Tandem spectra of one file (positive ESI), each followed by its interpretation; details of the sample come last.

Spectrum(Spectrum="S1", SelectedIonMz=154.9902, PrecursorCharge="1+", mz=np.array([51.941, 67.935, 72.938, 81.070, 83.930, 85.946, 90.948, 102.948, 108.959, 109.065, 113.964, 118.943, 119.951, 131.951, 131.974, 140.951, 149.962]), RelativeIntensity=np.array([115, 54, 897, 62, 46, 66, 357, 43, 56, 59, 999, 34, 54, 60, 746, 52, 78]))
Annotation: Reads as inorganic or metal-containing ion. Elutes at 0.5 min.

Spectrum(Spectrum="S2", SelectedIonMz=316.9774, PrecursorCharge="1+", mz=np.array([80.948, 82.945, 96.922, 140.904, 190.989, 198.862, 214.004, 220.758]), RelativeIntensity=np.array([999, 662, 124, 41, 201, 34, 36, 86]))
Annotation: Reads as inorganic or metal-containing ion. Elutes at 0.6 min.

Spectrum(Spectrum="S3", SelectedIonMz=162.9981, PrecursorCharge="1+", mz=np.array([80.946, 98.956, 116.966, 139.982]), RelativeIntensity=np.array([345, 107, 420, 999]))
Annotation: Reads as inorganic or metal-containing ion. Elutes at 0.5 min.

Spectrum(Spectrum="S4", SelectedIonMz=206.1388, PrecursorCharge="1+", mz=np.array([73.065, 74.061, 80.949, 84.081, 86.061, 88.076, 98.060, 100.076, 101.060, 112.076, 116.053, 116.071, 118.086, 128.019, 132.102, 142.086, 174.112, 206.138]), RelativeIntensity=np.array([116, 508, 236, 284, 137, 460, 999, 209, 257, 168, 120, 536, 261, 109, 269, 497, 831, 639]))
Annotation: Likely formula C9H19NO4 ([M+H]+, ion C9H20NO4+). Elutes at 0.7 min.
Chance of each structure for C9H19NO4 [M+H]+: 4-(dimethylamino)-2-methoxy-6-methyloxane-3,5-diol, COC1OC(C)C(O)C(N(C)C)C1O (0.18) | something else (0.82)
Peak formulas, by exact mass: 206.138: C9H20NO4+ precursor | 174.112: C8H16NO3+ loss of CH4O | 142.086: C7H12NO2+ loss of C2H8O2 | 132.102: C6H14NO2+ loss of C3H6O2 | 118.086: C5H12NO2+ loss of C4H8O2 | 116.071: C5H10NO2+ loss of C4H10O2 | 112.076: C6H10NO+ loss of C3H10O3 | 101.060: C5H9O2+ | 100.076: C5H10NO+ | 98.060: C5H8NO+ | 88.076: C4H10NO+ | 86.061: C4H8NO+ | 84.081: C5H10N+ | 74.061: C3H8NO+ | 73.065: C4H9O+

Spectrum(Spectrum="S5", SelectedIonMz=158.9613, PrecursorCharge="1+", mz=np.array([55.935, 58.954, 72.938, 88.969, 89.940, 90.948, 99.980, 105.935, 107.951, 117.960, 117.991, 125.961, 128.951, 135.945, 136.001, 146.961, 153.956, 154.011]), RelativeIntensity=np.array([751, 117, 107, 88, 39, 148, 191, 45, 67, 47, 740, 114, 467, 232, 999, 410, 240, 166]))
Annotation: Reads as inorganic or metal-containing ion. Elutes at 0.5 min.

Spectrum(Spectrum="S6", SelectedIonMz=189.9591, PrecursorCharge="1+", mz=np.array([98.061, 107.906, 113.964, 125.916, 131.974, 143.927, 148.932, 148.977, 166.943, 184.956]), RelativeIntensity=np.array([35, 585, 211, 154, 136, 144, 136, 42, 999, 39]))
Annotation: Reads as inorganic or metal-containing ion. Elutes at 0.5 min.

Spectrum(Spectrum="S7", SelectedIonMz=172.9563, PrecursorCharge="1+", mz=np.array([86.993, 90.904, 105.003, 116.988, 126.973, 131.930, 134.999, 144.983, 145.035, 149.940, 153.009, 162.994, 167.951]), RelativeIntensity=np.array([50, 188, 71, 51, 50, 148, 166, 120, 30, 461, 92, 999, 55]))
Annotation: Likely iron adduct ion: FeC4H6N2Cl+. Elutes at 0.5 min.

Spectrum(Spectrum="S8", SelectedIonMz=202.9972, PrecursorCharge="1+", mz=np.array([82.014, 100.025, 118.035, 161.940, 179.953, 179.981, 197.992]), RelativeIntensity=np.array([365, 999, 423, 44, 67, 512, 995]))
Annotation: Likely magnesium adduct ion: MgC4H7N2O4S+. Elutes at 0.7 min.

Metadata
Source given for the study: environmental samples
Mass spectrometer: Q Exactive
This injection: material: seawater dissolved organic matter (PPL extract); setting: CTD cast seawater; method: LC-MS/MS positive mode, Q Exactive
Data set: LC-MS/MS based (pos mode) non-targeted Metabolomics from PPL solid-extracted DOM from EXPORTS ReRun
